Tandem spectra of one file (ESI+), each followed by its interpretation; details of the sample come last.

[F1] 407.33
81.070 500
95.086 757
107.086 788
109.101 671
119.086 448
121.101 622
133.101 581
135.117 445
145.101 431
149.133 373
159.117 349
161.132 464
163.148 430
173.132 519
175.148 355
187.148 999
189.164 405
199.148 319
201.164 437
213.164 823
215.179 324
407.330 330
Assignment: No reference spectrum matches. No formula scored well. Small ions: 173.132 C13H17+, 163.148 C12H19+, 161.132 C12H17+, 159.117 C12H15+, 149.133 C11H17+, 145.101 C11H13+, 119.086 C9H11+, 109.101 C8H13+, 107.086 C8H11+, 95.086 C7H11+, 81.070 C6H9+. tR 356 s.

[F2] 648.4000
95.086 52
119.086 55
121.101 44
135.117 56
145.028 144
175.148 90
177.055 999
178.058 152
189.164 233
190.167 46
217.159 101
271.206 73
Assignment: Ion formula probably C40H55O7+. The selected precursor is its M+1 isotope peak. tR 403 s.

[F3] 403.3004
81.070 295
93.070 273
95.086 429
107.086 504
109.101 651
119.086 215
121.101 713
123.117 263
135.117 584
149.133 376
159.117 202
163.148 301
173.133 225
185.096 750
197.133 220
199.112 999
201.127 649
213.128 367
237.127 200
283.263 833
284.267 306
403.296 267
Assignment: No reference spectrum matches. No formula scored well. Small ions: 173.133 C13H17+, 163.148 C12H19+, 159.117 C12H15+, 149.133 C11H17+, 123.117 C9H15+, 119.086 C9H11+, 109.101 C8H13+, 107.086 C8H11+, 95.086 C7H11+, 93.070 C7H9+, 81.070 C6H9+. tR 392 s.

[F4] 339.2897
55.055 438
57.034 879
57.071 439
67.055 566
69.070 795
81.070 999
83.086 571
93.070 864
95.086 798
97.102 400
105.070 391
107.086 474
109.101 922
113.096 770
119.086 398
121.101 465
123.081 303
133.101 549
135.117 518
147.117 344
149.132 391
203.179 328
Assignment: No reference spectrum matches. No formula scored well. Small ions: 149.132 C11H17+, 123.081 C8H11O+, 119.086 C9H11+, 113.096 C7H13O+, 109.101 C8H13+, 107.086 C8H11+, 105.070 C8H9+, 97.102 C7H13+, 95.086 C7H11+, 93.070 C7H9+, 83.086 C6H11+, 81.070 C6H9+, 69.070 C5H9+. tR 400 s.

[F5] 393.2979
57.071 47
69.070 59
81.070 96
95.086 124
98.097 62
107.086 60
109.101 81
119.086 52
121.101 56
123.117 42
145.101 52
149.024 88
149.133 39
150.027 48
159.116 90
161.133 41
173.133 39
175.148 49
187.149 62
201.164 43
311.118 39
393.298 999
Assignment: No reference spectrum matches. No formula scored well. Small ions: 173.133 C13H17+, 161.133 C12H17+, 159.116 C12H15+, 149.133 C11H17+, 145.101 C11H13+, 123.117 C9H15+, 119.086 C9H11+, 109.101 C8H13+, 107.086 C8H11+, 98.097 C6H12N+, 95.086 C7H11+, 81.070 C6H9+, 69.070 C5H9+. tR 398 s.

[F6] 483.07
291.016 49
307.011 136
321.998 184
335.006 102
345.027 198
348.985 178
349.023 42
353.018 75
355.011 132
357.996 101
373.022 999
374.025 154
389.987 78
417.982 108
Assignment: Reads as iron adduct ion (FeC18H23N2O10+). tR 370 s.

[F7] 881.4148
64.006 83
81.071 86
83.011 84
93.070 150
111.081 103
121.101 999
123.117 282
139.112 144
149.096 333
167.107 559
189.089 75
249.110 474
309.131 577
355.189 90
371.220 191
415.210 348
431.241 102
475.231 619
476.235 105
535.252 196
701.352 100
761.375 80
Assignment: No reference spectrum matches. No formula scored well. Small ions: 149.096 C10H13O+, 139.112 C9H15O+, 123.117 C9H15+, 111.081 C7H11O+, 93.070 C7H9+. tR 364 s.

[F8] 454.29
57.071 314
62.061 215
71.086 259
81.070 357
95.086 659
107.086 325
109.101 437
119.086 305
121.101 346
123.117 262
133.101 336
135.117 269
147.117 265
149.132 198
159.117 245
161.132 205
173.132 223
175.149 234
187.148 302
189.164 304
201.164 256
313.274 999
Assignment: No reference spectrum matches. No formula scored well. Small ions: 173.132 C13H17+, 161.132 C12H17+, 159.117 C12H15+, 149.132 C11H17+, 147.117 C11H15+, 123.117 C9H15+, 119.086 C9H11+, 109.101 C8H13+, 107.086 C8H11+, 95.086 C7H11+, 81.070 C6H9+. tR 359 s.

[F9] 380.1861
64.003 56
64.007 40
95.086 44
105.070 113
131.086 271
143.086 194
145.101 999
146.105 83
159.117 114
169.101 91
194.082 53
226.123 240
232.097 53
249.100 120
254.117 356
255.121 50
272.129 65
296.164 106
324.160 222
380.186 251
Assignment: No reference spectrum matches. No formula scored well. Small ions: 169.101 C13H13+, 159.117 C12H15+, 145.101 C11H13+, 143.086 C11H11+, 131.086 C10H11+, 105.070 C8H9+. tR 352 s.

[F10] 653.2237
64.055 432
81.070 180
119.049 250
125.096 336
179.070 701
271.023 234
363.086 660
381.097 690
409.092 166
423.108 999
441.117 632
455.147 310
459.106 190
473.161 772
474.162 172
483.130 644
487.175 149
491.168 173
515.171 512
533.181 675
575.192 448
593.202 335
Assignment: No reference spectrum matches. No formula scored well. Small ions: 125.096 C8H13O+, 81.070 C6H9+. tR 356 s.

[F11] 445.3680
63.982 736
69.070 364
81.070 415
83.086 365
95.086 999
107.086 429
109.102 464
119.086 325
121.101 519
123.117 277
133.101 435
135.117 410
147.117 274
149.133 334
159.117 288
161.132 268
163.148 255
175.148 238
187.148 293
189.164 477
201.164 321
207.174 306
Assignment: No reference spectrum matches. No formula scored well. Small ions: 163.148 C12H19+, 161.132 C12H17+, 159.117 C12H15+, 149.133 C11H17+, 147.117 C11H15+, 123.117 C9H15+, 119.086 C9H11+, 109.102 C8H13+, 107.086 C8H11+, 95.086 C7H11+, 83.086 C6H11+, 81.070 C6H9+, 69.070 C5H9+. tR 400 s.

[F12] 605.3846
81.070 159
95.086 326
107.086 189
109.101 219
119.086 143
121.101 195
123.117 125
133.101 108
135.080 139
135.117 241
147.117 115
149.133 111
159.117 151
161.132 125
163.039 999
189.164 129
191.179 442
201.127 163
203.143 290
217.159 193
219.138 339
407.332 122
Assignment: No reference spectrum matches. No formula scored well. Small ions: 161.132 C12H17+, 159.117 C12H15+, 149.133 C11H17+, 147.117 C11H15+, 135.080 C9H11O+, 123.117 C9H15+, 119.086 C9H11+, 109.101 C8H13+, 107.086 C8H11+, 95.086 C7H11+, 81.070 C6H9+. tR 362 s.

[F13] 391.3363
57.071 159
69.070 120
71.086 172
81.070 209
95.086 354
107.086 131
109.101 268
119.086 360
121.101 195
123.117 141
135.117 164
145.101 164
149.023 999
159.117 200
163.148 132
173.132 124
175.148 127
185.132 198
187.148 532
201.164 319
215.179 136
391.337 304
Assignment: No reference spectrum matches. No formula scored well. Small ions: 173.132 C13H17+, 163.148 C12H19+, 159.117 C12H15+, 145.101 C11H13+, 123.117 C9H15+, 119.086 C9H11+, 109.101 C8H13+, 107.086 C8H11+, 95.086 C7H11+, 81.070 C6H9+, 71.086 C5H11+, 69.070 C5H9+. tR 404 s.

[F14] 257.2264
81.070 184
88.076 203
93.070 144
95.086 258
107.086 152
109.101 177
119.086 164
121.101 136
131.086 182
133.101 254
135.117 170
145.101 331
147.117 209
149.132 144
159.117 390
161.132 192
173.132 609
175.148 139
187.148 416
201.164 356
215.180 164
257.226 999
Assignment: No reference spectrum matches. No formula scored well. Small ions: 173.132 C13H17+, 161.132 C12H17+, 159.117 C12H15+, 149.132 C11H17+, 147.117 C11H15+, 145.101 C11H13+, 131.086 C10H11+, 119.086 C9H11+, 109.101 C8H13+, 107.086 C8H11+, 95.086 C7H11+, 93.070 C7H9+, 81.070 C6H9+. tR 400 s.

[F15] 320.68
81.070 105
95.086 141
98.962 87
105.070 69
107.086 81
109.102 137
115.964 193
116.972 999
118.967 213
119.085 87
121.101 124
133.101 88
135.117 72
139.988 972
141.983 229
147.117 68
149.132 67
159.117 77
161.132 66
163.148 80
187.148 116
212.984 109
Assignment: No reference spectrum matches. No formula scored well. Small ions: 119.085 C9H11+, 109.102 C8H13+, 107.086 C8H11+, 105.070 C8H9+, 95.086 C7H11+, 81.070 C6H9+. tR 381 s.

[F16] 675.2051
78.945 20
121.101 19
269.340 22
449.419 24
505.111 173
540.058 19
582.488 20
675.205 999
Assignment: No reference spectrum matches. No formula scored well. tR 356 s.

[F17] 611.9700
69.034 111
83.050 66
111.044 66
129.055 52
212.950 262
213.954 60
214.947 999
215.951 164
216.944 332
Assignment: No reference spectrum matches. No formula scored well. Small ions: 129.055 C6H9O3+, 111.044 C6H7O2+, 83.050 C5H7O+. tR 333 s.

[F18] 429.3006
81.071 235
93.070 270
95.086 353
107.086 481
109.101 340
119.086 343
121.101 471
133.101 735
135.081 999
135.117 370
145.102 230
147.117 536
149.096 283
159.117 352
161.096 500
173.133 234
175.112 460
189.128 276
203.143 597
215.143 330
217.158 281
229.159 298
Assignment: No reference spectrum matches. No formula scored well. Small ions: 173.133 C13H17+, 159.117 C12H15+, 149.096 C10H13O+, 147.117 C11H15+, 145.102 C11H13+, 135.081 C9H11O+, 119.086 C9H11+, 109.101 C8H13+, 107.086 C8H11+, 95.086 C7H11+, 93.070 C7H9+. tR 333 s.

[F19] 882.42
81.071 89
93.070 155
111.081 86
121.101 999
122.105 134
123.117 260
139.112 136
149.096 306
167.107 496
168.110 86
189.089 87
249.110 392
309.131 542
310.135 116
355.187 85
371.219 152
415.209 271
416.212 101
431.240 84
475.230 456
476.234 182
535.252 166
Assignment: C42H66NaO18+; most likely C42H66O18 as [M+Na]+. No structure assigned. The selected precursor is its M+1 isotope peak. tR 364 s.

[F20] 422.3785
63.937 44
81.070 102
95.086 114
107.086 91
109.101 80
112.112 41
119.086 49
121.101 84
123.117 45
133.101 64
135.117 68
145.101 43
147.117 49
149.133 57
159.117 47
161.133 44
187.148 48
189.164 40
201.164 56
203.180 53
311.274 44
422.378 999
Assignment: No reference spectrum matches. No formula scored well. Small ions: 161.133 C12H17+, 159.117 C12H15+, 149.133 C11H17+, 147.117 C11H15+, 145.101 C11H13+, 123.117 C9H15+, 119.086 C9H11+, 112.112 C7H14N+, 109.101 C8H13+, 107.086 C8H11+, 95.086 C7H11+, 81.070 C6H9+. tR 383 s.

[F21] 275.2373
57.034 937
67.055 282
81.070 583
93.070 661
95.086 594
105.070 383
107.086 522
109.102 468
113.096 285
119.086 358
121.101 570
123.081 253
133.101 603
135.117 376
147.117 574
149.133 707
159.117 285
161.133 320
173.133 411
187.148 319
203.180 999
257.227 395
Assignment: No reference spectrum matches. No formula scored well. Small ions: 173.133 C13H17+, 161.133 C12H17+, 159.117 C12H15+, 149.133 C11H17+, 147.117 C11H15+, 123.081 C8H11O+, 119.086 C9H11+, 113.096 C7H13O+, 109.102 C8H13+, 107.086 C8H11+, 105.070 C8H9+, 95.086 C7H11+, 93.070 C7H9+, 81.070 C6H9+. tR 399 s.

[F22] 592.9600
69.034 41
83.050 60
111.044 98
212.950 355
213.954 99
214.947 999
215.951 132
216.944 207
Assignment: Reads as inorganic or metal-containing ion. tR 332 s.

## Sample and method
Organism or sample type: Euphorbiaceae
MS platform: Q-Exactive Plus
Preparation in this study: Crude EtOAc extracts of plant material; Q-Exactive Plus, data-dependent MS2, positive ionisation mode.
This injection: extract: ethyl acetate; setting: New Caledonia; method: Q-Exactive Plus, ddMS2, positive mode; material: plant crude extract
Title: New Caledonian Euphorbiaceae part1
